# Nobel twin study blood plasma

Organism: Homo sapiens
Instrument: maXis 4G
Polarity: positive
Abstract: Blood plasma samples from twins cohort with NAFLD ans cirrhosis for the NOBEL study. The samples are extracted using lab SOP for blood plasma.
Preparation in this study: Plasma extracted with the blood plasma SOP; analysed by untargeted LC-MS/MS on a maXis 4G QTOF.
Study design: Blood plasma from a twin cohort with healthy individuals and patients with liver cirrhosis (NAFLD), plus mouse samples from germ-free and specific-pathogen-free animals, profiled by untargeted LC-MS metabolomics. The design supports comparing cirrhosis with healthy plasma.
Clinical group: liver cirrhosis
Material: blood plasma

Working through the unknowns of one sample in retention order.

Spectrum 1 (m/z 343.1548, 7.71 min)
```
77.996[2.9]
95.047[2.2]
97.997[3.5]
102.090[3.3]
105.035[28.9] C7H5O+
109.102[2.6]
111.042[2.4]
137.060[2.7]
163.075[100.0] C10H11O2+
164.079[10.1]
171.011[3.5]
186.106[3.1]
187.074[2.4]
229.103[2.8]
231.100[2.8]
273.955[2.0]
284.183[2.5]
301.212[2.5]
304.127[3.8]
304.988[2.4]
316.181[3.5]
326.113[2.0]
```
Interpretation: Ion formula C20H23O5+; adduct and structure open. A better scan would help confirm this.

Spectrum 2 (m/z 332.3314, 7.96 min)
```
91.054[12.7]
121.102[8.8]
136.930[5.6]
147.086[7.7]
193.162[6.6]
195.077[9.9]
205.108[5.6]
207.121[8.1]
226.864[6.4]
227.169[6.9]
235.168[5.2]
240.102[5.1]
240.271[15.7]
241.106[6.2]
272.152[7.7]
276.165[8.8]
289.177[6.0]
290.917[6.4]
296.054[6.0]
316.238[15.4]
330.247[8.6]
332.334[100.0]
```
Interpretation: Ion formula probably C23H42N+.

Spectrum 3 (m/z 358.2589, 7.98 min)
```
95.087[10.7] C7H11+
102.055[18.5] C4H8NO2+
123.045[12.5] C7H7O2+
143.047[9.9]
149.064[7.5]
154.052[10.5]
156.101[7.3]
159.044[7.7] C10H7O2+
159.125[8.3]
172.063[96.4]
214.182[11.9]
218.147[8.1]
228.123[100.0] C11H18NO4+
232.928[7.5]
243.129[8.3]
246.136[21.2]
247.146[7.7]
284.187[18.8] C15H26NO4+ (loss of C4H10O)
286.084[8.9]
290.151[8.5]
330.267[17.5]
358.260[27.8] C19H36NO5+ (precursor)
```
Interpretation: Ion formula probably C19H36NO5+.

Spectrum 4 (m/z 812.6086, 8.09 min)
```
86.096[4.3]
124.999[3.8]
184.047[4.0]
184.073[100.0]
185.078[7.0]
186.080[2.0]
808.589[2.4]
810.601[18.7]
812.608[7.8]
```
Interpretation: [M+H]+ of PC 38:4, C46H84NO8P. What was isolated is the M+2 isotope of that ion.

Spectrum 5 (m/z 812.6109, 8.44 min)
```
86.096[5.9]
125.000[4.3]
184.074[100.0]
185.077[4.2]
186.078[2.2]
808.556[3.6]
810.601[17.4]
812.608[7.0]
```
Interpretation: A weak lead: PC 38:4, C46H84NO8P, [M+H]+. What was isolated is the M+2 isotope of that ion.

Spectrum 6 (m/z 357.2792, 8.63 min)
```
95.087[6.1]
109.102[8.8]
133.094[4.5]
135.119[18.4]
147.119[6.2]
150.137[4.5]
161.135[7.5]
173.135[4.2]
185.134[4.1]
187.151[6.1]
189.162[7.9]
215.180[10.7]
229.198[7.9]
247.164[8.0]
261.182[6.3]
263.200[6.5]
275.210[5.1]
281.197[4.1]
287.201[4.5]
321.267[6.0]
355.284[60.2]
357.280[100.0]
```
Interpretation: Ion formula probably C24H37O2+.

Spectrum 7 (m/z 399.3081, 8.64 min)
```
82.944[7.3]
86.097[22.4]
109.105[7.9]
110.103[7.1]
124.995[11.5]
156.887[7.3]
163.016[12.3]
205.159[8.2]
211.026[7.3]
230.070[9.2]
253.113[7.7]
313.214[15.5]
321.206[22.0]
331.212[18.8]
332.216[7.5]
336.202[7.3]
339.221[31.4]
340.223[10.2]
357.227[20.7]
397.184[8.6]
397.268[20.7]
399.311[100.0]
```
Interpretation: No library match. No confident formula. By mass alone: 86.097 C5H12N+.

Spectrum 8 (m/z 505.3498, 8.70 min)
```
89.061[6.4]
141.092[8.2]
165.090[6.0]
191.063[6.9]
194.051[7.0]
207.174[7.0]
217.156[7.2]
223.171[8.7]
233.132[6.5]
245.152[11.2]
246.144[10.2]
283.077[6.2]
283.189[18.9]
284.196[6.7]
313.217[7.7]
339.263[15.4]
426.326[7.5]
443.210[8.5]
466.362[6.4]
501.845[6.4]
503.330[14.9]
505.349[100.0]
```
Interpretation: Ion formula probably C28H50NaO6+. A better scan would help confirm this.

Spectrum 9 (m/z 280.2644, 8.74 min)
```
81.070[15.1] C6H9+
85.065[8.3] C5H9O+
93.072[8.5]
95.083[8.8]
97.103[9.1]
100.079[7.1]
109.103[18.2]
114.091[7.6] C6H12NO+
123.119[7.7]
125.092[7.1]
137.134[7.1]
147.117[10.4] C11H15+
151.147[8.3]
165.163[14.5]
177.164[6.5] C13H21+
191.184[7.0]
196.171[8.7]
205.091[6.3]
245.228[29.5] C18H29+ (loss of H2O + NH3)
246.228[8.3]
263.237[56.0] C18H31O+ (loss of NH3)
280.264[100.0] C18H34NO+ (precursor)
```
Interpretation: A weak lead: FA 18:2 amide, C18H33NO, [M+H]+.

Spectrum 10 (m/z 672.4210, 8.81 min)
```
86.093[9.1]
93.068[5.1]
145.103[6.9]
146.984[20.5] C4H4O4P+
170.089[5.4]
184.073[14.8]
223.099[7.8] C15H13NO+•
239.906[5.4]
299.186[7.0] C16H27O5+
313.166[5.4] C16H25O6+
323.255[5.1] C18H36NaO3+
339.053[5.1]
388.253[5.4]
467.371[5.2] C26H52NaO5+
469.392[5.4]
483.293[5.5]
489.362[61.6]
490.350[12.3] C27H49NNaO5+
510.860[6.0]
613.069[5.7]
613.346[13.5] C30H55NaO9P+ (loss of C3H9N)
672.421[100.0] C33H64NNaO9P+ (precursor)
```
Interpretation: Probably PC 25:1;O, C33H64NO9P, as [M+Na]+.

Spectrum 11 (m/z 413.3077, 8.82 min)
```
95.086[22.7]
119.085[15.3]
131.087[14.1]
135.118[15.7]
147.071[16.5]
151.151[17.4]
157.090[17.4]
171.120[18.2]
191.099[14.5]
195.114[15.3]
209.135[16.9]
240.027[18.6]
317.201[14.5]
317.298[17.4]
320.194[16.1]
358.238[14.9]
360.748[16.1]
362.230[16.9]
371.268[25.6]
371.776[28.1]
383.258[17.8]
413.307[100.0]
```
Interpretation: Ion formula probably C27H41O3+. A better scan would help confirm this. Some main peaks are unassigned, so the spectrum may be mixed.

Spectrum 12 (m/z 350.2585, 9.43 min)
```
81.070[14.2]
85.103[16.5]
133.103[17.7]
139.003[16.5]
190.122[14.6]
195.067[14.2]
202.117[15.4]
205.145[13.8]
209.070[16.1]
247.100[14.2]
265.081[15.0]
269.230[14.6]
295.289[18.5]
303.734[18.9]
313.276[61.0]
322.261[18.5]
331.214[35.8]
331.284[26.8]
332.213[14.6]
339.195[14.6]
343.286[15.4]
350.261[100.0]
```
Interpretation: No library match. No confident formula. By mass alone: 81.070 C6H9+.

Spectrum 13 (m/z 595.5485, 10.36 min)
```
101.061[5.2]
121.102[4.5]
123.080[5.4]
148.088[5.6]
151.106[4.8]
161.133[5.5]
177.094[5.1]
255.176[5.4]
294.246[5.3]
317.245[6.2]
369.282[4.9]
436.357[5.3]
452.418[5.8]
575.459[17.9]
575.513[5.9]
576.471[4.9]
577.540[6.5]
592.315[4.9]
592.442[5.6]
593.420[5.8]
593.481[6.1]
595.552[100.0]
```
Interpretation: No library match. No confident formula. Neutral losses: H2O to 577.540. By mass alone: 161.133 C12H17+.

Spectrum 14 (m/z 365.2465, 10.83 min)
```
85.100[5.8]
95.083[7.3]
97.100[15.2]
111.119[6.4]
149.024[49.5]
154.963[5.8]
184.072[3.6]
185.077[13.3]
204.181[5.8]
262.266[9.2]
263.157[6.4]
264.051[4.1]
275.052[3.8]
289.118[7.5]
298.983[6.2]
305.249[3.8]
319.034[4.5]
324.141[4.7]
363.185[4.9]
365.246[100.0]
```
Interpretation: Ion formula probably C23H34NaO2+. Another ion of the same compound would help confirm this.

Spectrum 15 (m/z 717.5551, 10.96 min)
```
125.000[18.0] C2H6O4P+
184.074[100.0] C5H15NO4P+
185.078[4.3]
186.079[2.4]
522.369[2.0]
717.561[14.9] C39H78N2O7P+ (precursor)
```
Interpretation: Ion formula probably C39H78N2O7P+.

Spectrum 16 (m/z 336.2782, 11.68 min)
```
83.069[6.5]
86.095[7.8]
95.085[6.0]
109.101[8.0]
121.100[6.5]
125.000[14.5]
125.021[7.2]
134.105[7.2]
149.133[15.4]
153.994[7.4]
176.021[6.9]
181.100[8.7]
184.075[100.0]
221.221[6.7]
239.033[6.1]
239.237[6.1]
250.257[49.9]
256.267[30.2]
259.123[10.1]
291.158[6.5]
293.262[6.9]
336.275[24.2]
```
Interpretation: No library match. No confident formula. By mass alone: 109.101 C8H13+.

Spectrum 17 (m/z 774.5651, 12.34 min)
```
125.000[5.5] C2H6O4P+
146.983[2.1]
184.074[100.0] C5H15NO4P+
185.077[7.3]
770.604[3.0]
772.579[10.2]
```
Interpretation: A weak lead: PC 34:2;O, C42H80NO9P, [M+H]+.

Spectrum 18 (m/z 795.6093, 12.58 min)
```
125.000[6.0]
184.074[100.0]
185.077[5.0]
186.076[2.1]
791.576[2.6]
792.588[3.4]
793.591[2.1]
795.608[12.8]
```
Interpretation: Probably PC O-38:5, C46H84NO7P, as [M+H]+. What was isolated is the M+1 isotope of that ion.

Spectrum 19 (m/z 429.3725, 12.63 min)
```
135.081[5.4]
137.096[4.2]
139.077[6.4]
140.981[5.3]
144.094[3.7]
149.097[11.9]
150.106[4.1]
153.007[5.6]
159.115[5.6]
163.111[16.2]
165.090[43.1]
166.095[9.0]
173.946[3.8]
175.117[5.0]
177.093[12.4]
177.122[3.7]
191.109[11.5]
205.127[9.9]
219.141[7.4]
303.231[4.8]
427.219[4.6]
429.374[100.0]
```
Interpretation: Ion formula C29H49O2+; adduct and structure open.

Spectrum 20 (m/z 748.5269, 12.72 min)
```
86.096[5.5] C5H12N+
119.085[2.1]
124.999[5.6] C2H6O4P+
146.981[9.3]
184.074[100.0] C5H15NO4P+
185.077[13.3]
186.078[2.1]
359.257[7.3] C23H35O3+
360.263[3.1]
361.267[2.9]
390.277[4.2] C20H41NO4P+
547.472[4.4] C35H63O4+
569.449[5.1]
744.581[4.4]
745.589[10.1]
746.573[15.0]
748.534[6.0] C43H75NO7P+ (precursor)
```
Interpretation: Ion formula probably C43H75NO7P+.

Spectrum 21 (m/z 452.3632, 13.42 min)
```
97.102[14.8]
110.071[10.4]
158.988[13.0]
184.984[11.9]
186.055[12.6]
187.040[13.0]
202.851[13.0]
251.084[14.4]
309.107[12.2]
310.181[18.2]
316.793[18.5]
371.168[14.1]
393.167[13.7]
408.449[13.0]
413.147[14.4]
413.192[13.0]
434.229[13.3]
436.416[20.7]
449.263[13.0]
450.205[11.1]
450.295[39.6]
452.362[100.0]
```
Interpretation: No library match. No confident formula. By mass alone: 110.071 C5H8N3+, 97.102 C7H13+. Possible markers: 110.071 (histidine immonium).

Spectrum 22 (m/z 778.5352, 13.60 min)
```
86.095[3.0]
125.000[6.1] C2H6O4P+
146.982[3.1]
184.074[100.0] C5H15NO4P+
185.077[5.1]
693.993[2.0]
774.599[2.9]
775.594[2.3]
778.539[7.9] C44H77NO8P+ (precursor)
```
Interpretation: Likely formula C44H76NO8P ([M+H]+, ion C44H77NO8P+). A better scan would help confirm this.
